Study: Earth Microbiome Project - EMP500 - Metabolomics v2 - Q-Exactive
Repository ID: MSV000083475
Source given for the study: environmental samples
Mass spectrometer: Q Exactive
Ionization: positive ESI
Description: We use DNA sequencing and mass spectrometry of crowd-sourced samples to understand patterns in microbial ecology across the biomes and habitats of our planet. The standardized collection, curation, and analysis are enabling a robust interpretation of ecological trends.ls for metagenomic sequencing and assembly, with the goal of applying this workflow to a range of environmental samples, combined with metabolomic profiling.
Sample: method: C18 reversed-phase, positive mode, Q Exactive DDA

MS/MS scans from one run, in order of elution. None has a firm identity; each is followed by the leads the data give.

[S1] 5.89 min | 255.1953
m/z = 237.1635, rel_int = 100 | m/z = 183.1168, rel_int = 77 | m/z = 101.0233, rel_int = 68, label = C4H5O3+ | m/z = 69.0702, rel_int = 66, label = C5H9+ | m/z = 195.1168, rel_int = 48 | m/z = 171.1167, rel_int = 46, label = C13H15+ | m/z = 57.0340, rel_int = 45, label = C3H5O+ | m/z = 81.0700, rel_int = 40, label = C6H9+ | m/z = 93.0699, rel_int = 39, label = C7H9+ | m/z = 107.0855, rel_int = 37, label = C8H11+ | m/z = 125.0596, rel_int = 37, label = C7H9O2+ | m/z = 181.1011, rel_int = 36 | m/z = 157.1012, rel_int = 34, label = C12H13+ | m/z = 99.0804, rel_int = 32, label = C6H11O+ | m/z = 209.1327, rel_int = 31 | m/z = 67.0546, rel_int = 31, label = C5H7+ | m/z = 109.1011, rel_int = 30, label = C8H13+ | m/z = 169.1011, rel_int = 29 | m/z = 95.0854, rel_int = 29, label = C7H11+ | m/z = 177.1637, rel_int = 27, label = C13H21+ | m/z = 83.0856, rel_int = 27, label = C6H11+ | m/z = 135.0803, rel_int = 26 | m/z = 167.0854, rel_int = 25 | m/z = 237.1851, rel_int = 25, label = C15H25O2+ | m/z = 113.0596, rel_int = 24, label = C6H9O2+ | m/z = 129.0697, rel_int = 23, label = C10H9+ | m/z = 153.0907, rel_int = 22, label = C9H13O2+ | m/z = 155.0854, rel_int = 22
Composition C15H27O3+; not identified further. Estimated probability 0.94.

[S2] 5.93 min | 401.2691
m/z = 309.2209, rel_int = 100, label = C22H29O+ | m/z = 401.2695, rel_int = 85, label = precursor | m/z = 291.2106, rel_int = 73, label = C22H27+ | m/z = 129.0698, rel_int = 69, label = C10H9+ | m/z = 117.0697, rel_int = 65, label = C9H9+ | m/z = 91.0542, rel_int = 57, label = C7H7+ | m/z = 143.0854, rel_int = 57, label = C11H11+ | m/z = 303.1566, rel_int = 55 | m/z = 267.2106, rel_int = 55, label = C20H27+ | m/z = 171.1166, rel_int = 54, label = C13H15+ | m/z = 131.0854, rel_int = 54 | m/z = 81.0700, rel_int = 54, label = C6H9+ | m/z = 157.1012, rel_int = 52, label = C12H13+ | m/z = 119.0854, rel_int = 48, label = C9H11+ | m/z = 79.0544, rel_int = 47, label = C6H7+ | m/z = 93.0698, rel_int = 46, label = C7H9+ | m/z = 145.1010, rel_int = 46 | m/z = 169.1012, rel_int = 43, label = C13H13+ | m/z = 225.1637, rel_int = 41, label = C17H21+ | m/z = 185.1324, rel_int = 41, label = C14H17+ | m/z = 199.1482, rel_int = 40, label = C15H19+ | m/z = 159.1169, rel_int = 39, label = C12H15+ | m/z = 213.1631, rel_int = 39, label = C16H21+ | m/z = 183.1165, rel_int = 39, label = C14H15+ | m/z = 221.1324, rel_int = 38 | m/z = 95.0854, rel_int = 38, label = C7H11+ | m/z = 67.0546, rel_int = 38, label = C5H7+ | m/z = 211.1481, rel_int = 38, label = C16H19+
A weak lead: MG 22:6;O, C25H38O5, [M+H-H2O]+. Estimated probability 0.63.

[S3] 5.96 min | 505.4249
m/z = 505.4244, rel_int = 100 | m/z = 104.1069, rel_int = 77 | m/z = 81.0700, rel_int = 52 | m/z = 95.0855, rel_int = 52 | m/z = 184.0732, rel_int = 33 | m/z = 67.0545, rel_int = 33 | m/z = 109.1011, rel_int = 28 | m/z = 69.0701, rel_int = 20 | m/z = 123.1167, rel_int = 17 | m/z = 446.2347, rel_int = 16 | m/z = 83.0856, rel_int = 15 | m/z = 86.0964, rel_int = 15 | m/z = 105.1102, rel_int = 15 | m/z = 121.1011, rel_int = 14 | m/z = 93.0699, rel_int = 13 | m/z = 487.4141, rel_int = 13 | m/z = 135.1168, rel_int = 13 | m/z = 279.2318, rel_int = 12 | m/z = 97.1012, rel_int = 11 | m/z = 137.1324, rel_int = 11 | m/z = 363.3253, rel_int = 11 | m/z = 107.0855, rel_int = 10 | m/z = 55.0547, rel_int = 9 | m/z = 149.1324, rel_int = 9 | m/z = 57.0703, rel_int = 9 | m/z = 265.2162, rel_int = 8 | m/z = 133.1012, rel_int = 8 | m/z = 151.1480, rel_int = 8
Losses from the precursor: H2O to 487.4141. Fragments with one fitting formula: 151.1480 C11H19+, 149.1324 C11H17+, 137.1324 C10H17+, 135.1168 C10H15+, 123.1167 C9H15+, 109.1011 C8H13+, 107.0855 C8H11+, 104.1069 C5H14NO+, 97.1012 C7H13+, 95.0855 C7H11+, 93.0699 C7H9+, 86.0964 C5H12N+, 83.0856 C6H11+, 81.0700 C6H9+, 69.0701 C5H9+, 67.0545 C5H7+, 57.0703 C4H9+, 55.0547 C4H7+. No formula scored well. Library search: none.

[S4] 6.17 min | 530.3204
m/z = 104.1069, rel_int = 100, label = C5H14NO+ | m/z = 471.2476, rel_int = 34, label = C22H41NaO7P+ | m/z = 86.0965, rel_int = 16, label = C5H12N+ | m/z = 146.9816, rel_int = 15, label = C2H5NaO4P+ | m/z = 72.0810, rel_int = 7, label = C4H10N+ | m/z = 530.3177, rel_int = 6, label = precursor | m/z = 325.2743, rel_int = 5, label = C20H37O3+ | m/z = 81.0699, rel_int = 3
A weak lead: LPC 17:1, C25H50NO7P, [M+Na]+. Estimated probability 0.65.

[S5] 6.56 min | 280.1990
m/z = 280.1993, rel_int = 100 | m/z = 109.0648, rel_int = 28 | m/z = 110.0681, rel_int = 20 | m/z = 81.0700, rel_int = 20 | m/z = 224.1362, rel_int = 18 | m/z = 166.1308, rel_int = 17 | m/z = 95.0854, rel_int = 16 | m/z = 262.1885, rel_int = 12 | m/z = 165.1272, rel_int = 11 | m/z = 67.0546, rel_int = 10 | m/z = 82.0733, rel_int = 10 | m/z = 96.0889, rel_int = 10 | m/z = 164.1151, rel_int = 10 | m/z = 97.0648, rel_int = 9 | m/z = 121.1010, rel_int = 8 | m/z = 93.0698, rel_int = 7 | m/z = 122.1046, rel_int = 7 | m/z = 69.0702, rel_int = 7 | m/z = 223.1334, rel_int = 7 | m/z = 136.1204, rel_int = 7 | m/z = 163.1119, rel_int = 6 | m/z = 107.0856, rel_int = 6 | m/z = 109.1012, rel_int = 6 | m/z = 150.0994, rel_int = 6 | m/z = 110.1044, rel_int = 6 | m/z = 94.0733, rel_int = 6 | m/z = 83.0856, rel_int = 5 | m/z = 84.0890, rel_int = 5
Losses from the precursor: H2O to 262.1885, C4H8 to 224.1362. Fragments with one fitting formula: 109.1012 C8H13+, 97.0648 C6H9O+, 95.0854 C7H11+, 83.0856 C6H11+, 81.0700 C6H9+, 69.0702 C5H9+, 67.0546 C5H7+. No formula scored well. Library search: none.

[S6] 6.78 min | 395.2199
m/z = 151.1118, rel_int = 100, label = C10H15O+ | m/z = 303.2319, rel_int = 63, label = C20H31O2+ | m/z = 395.2209, rel_int = 27, label = precursor | m/z = 321.2422, rel_int = 15 | m/z = 275.2366, rel_int = 11, label = C19H31O+ | m/z = 95.0855, rel_int = 9, label = C7H11+ | m/z = 81.0700, rel_int = 8, label = C6H9+ | m/z = 107.0855, rel_int = 6, label = C8H11+ | m/z = 121.1013, rel_int = 6 | m/z = 165.1277, rel_int = 6, label = C11H17O+ | m/z = 147.1172, rel_int = 5, label = C11H15+ | m/z = 177.1274, rel_int = 5, label = C12H17O+ | m/z = 149.0960, rel_int = 5, label = C10H13O+ | m/z = 69.0702, rel_int = 5, label = C5H9+ | m/z = 109.1010, rel_int = 5, label = C8H13+ | m/z = 119.0854, rel_int = 5, label = C9H11+ | m/z = 71.0494, rel_int = 4, label = C4H7O+ | m/z = 133.1013, rel_int = 4 | m/z = 93.0698, rel_int = 4, label = C7H9+ | m/z = 109.0650, rel_int = 4, label = C7H9O+ | m/z = 57.0340, rel_int = 4 | m/z = 67.0546, rel_int = 4 | m/z = 163.1117, rel_int = 4 | m/z = 135.1171, rel_int = 3 | m/z = 139.1119, rel_int = 3 | m/z = 105.0699, rel_int = 3 | m/z = 123.1169, rel_int = 3 | m/z = 137.0961, rel_int = 3
Ion formula probably C23H32NaO4+. This scan alone may not settle the call. Estimated probability 0.74.

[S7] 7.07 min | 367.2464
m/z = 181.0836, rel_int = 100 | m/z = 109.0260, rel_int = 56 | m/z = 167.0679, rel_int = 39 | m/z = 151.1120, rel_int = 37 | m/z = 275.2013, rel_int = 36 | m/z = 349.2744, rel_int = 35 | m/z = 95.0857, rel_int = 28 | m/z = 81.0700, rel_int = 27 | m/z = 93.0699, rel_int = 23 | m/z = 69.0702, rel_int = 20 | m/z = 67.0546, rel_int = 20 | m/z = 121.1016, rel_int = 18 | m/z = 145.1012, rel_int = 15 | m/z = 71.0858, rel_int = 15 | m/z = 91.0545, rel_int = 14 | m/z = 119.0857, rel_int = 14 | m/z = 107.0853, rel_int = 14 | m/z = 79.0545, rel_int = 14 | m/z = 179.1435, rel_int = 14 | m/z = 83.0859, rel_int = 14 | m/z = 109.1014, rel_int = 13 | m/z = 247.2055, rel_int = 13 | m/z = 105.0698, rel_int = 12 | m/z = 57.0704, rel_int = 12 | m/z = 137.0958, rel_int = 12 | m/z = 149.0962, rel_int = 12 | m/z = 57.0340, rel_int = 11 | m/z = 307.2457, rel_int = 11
Fragments with one fitting formula: 151.1120 C10H15O+, 149.0962 C10H13O+, 137.0958 C9H13O+, 119.0857 C9H11+, 109.1014 C8H13+, 107.0853 C8H11+, 105.0698 C8H9+, 95.0857 C7H11+, 93.0699 C7H9+, 91.0545 C7H7+, 83.0859 C6H11+, 81.0700 C6H9+, 79.0545 C6H7+, 71.0858 C5H11+, 69.0702 C5H9+, 67.0546 C5H7+, 57.0704 C4H9+, 57.0340 C3H5O+. No formula scored well. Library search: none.

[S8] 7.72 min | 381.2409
m/z = 381.2406, rel_int = 100, label = precursor | m/z = 289.2160, rel_int = 11, label = C19H29O2+ | m/z = 81.0700, rel_int = 7, label = C6H9+ | m/z = 289.2516, rel_int = 7 | m/z = 95.0856, rel_int = 7, label = C7H11+ | m/z = 165.1277, rel_int = 6, label = C11H17O+ | m/z = 109.1012, rel_int = 5, label = C8H13+ | m/z = 137.0959, rel_int = 4, label = C9H13O+ | m/z = 93.0697, rel_int = 4, label = C7H9+ | m/z = 71.0858, rel_int = 4, label = C5H11+ | m/z = 135.1170, rel_int = 4, label = C10H15+ | m/z = 67.0545, rel_int = 3, label = C5H7+ | m/z = 173.1316, rel_int = 3, label = C13H17+ | m/z = 105.0699, rel_int = 3, label = C8H9+ | m/z = 79.0546, rel_int = 3, label = C6H7+ | m/z = 261.2201, rel_int = 3 | m/z = 109.0647, rel_int = 2, label = C7H9O+ | m/z = 349.2726, rel_int = 2 | m/z = 83.0856, rel_int = 2, label = C6H11+ | m/z = 307.2260, rel_int = 2 | m/z = 133.1011, rel_int = 2 | m/z = 147.1160, rel_int = 2, label = C11H15+ | m/z = 121.1006, rel_int = 2 | m/z = 331.2577, rel_int = 2 | m/z = 284.3020, rel_int = 2 | m/z = 149.1313, rel_int = 2 | m/z = 324.6506, rel_int = 2 | m/z = 131.0850, rel_int = 2
Ion formula probably C25H33O3+. This scan alone may not settle the call. Estimated probability 0.72.
Possible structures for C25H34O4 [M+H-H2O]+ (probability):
  variabilin 50eV CID, CC(=CCCc1ccoc1)CCC=C(C)CCCC(C)C=C1OC(=O)C(C)=C1O: 19%
  none of these: 81%

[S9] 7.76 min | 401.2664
m/z = 369.2403, rel_int = 100, label = C22H34NaO3+ | m/z = 312.2975, rel_int = 19 | m/z = 89.0598, rel_int = 6 | m/z = 311.2946, rel_int = 4 | m/z = 81.0700, rel_int = 4 | m/z = 289.0849, rel_int = 4 | m/z = 383.2585, rel_int = 4 | m/z = 95.0856, rel_int = 4 | m/z = 71.0495, rel_int = 4 | m/z = 203.1079, rel_int = 3 | m/z = 107.0851, rel_int = 3 | m/z = 370.2445, rel_int = 3 | m/z = 59.0495, rel_int = 3 | m/z = 354.7578, rel_int = 3
Ion formula probably C23H38NaO4+. Estimated probability 0.78.

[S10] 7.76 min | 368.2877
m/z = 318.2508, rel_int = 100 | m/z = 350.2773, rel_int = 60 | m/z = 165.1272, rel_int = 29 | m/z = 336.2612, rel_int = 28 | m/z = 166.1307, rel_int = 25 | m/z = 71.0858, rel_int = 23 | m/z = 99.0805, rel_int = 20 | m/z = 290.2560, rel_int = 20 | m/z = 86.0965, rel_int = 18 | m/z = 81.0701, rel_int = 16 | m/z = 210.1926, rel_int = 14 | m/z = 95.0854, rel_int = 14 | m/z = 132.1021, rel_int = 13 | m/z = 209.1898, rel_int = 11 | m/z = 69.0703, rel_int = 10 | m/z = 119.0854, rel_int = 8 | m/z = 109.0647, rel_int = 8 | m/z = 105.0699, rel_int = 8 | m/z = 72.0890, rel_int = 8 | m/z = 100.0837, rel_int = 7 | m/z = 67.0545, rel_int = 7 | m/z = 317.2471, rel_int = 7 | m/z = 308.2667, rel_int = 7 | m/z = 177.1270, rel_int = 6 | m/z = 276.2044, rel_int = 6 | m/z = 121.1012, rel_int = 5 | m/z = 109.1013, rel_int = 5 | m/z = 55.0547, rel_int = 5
Losses from the precursor: H2O to 350.2773, CH4O to 336.2612. Fragments with one fitting formula: 165.1272 C11H17O+, 132.1021 C6H14NO2+, 119.0854 C9H11+, 109.1013 C8H13+, 109.0647 C7H9O+, 105.0699 C8H9+, 99.0805 C6H11O+, 95.0854 C7H11+, 86.0965 C5H12N+, 81.0701 C6H9+, 71.0858 C5H11+, 69.0703 C5H9+, 67.0545 C5H7+, 55.0547 C4H7+. No formula scored well. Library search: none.

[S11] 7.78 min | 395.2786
m/z = 395.2807, rel_int = 100, label = precursor | m/z = 151.1117, rel_int = 89, label = C10H15O+ | m/z = 303.2315, rel_int = 79, label = C20H31O2+ | m/z = 321.2423, rel_int = 18, label = C20H33O3+ | m/z = 275.2371, rel_int = 15, label = C19H31O+ | m/z = 95.0855, rel_int = 15, label = C7H11+ | m/z = 85.0286, rel_int = 14, label = C4H5O2+ | m/z = 81.0701, rel_int = 13, label = C6H9+ | m/z = 149.0962, rel_int = 13, label = C10H13O+ | m/z = 179.1432, rel_int = 11, label = C12H19O+ | m/z = 69.0702, rel_int = 10, label = C5H9+ | m/z = 121.1011, rel_int = 10 | m/z = 177.1271, rel_int = 10, label = C12H17O+ | m/z = 107.0858, rel_int = 10, label = C8H11+ | m/z = 93.0700, rel_int = 8, label = C7H9+ | m/z = 135.1164, rel_int = 8, label = C10H15+ | m/z = 119.0851, rel_int = 8, label = C9H11+ | m/z = 165.1279, rel_int = 8, label = C11H17O+ | m/z = 354.2713, rel_int = 7 | m/z = 163.1119, rel_int = 6, label = C11H15O+ | m/z = 83.0856, rel_int = 6, label = C6H11+ | m/z = 133.1010, rel_int = 6 | m/z = 147.1171, rel_int = 6, label = C11H15+ | m/z = 67.0547, rel_int = 6, label = C5H7+ | m/z = 71.0495, rel_int = 6, label = C4H7O+ | m/z = 109.1011, rel_int = 5, label = C8H13+ | m/z = 99.0802, rel_int = 5, label = C6H11O+ | m/z = 123.0805, rel_int = 5, label = C8H11O+
C23H39O5+; most likely C23H38O5 as [M+H]+. No structure assigned. Estimated probability 0.71.

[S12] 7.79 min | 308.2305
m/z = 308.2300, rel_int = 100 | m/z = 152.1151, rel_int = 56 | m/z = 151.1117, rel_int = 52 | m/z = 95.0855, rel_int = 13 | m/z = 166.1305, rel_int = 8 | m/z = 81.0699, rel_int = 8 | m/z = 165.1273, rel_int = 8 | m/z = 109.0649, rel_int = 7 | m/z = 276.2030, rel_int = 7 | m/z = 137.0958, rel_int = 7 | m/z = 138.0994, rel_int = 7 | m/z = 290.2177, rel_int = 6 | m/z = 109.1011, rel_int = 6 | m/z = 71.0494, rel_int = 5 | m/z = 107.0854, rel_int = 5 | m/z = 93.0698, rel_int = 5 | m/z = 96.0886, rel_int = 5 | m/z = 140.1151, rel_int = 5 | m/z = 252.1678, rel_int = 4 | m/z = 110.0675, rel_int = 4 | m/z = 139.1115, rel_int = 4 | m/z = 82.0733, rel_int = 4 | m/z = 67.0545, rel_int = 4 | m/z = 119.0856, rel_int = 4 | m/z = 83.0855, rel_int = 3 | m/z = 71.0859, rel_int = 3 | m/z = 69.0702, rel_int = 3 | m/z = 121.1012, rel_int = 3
Losses from the precursor: CH4O to 276.2030. Fragments with one fitting formula: 139.1115 C9H15O+, 109.1011 C8H13+, 107.0854 C8H11+, 95.0855 C7H11+, 93.0698 C7H9+, 83.0855 C6H11+, 81.0699 C6H9+, 71.0859 C5H11+, 71.0494 C4H7O+, 69.0702 C5H9+, 67.0545 C5H7+. No formula scored well. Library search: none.

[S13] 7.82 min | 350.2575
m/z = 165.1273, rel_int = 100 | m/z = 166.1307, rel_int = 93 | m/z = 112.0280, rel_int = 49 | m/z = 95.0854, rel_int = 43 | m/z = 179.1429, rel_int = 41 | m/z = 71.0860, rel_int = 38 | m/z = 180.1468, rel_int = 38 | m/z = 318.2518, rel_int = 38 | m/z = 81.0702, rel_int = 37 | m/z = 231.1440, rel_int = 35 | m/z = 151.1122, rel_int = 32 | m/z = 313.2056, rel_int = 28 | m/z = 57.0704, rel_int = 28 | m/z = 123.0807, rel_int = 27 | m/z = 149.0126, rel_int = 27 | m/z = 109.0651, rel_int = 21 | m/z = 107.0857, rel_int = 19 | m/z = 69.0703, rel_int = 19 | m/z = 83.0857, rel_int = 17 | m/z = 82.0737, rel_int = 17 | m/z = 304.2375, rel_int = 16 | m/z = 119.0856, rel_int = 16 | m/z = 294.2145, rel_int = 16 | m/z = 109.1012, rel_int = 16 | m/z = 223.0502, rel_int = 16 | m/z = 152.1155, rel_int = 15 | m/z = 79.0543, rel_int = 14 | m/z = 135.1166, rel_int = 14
Fragments with one fitting formula: 135.1166 C10H15+, 123.0807 C8H11O+, 119.0856 C9H11+, 109.1012 C8H13+, 109.0651 C7H9O+, 107.0857 C8H11+, 95.0854 C7H11+, 83.0857 C6H11+, 81.0702 C6H9+, 79.0543 C6H7+, 71.0860 C5H11+, 69.0703 C5H9+. No formula scored well. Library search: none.

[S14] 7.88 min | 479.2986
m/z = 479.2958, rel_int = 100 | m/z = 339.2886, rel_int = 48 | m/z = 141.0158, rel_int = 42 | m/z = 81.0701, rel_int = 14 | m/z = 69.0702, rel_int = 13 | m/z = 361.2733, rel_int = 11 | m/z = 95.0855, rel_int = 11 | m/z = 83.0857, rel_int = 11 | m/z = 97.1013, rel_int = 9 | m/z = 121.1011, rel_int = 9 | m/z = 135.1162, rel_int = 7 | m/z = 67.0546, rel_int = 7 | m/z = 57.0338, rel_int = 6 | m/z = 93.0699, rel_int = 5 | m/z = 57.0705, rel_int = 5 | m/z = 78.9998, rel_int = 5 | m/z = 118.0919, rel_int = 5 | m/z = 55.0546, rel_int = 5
Fragments with one fitting formula: 97.1013 C7H13+, 95.0855 C7H11+, 93.0699 C7H9+, 83.0857 C6H11+, 81.0701 C6H9+, 69.0702 C5H9+, 67.0546 C5H7+, 57.0338 C3H5O+, 55.0546 C4H7+. Candidate ion formulas, none certain: C25H44NaO7+ 0.19. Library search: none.

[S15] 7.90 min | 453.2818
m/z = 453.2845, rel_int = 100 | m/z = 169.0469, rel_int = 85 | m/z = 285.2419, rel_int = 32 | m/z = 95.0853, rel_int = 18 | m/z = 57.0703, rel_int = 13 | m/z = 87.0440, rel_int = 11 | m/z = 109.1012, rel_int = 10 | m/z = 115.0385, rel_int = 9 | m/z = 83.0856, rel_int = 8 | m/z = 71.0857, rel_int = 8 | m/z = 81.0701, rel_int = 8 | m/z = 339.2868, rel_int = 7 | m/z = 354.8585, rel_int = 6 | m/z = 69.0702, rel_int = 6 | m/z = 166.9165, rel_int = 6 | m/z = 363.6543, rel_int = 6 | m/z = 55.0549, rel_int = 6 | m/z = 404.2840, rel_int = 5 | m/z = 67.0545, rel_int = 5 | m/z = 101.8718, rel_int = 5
Fragments with one fitting formula: 115.0385 C5H7O3+, 109.1012 C8H13+, 95.0853 C7H11+, 87.0440 C4H7O2+, 83.0856 C6H11+, 81.0701 C6H9+, 71.0857 C5H11+, 69.0702 C5H9+, 67.0545 C5H7+, 57.0703 C4H9+. Candidate ion formulas, none certain: C23H42NaO7+ 0.34. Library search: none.
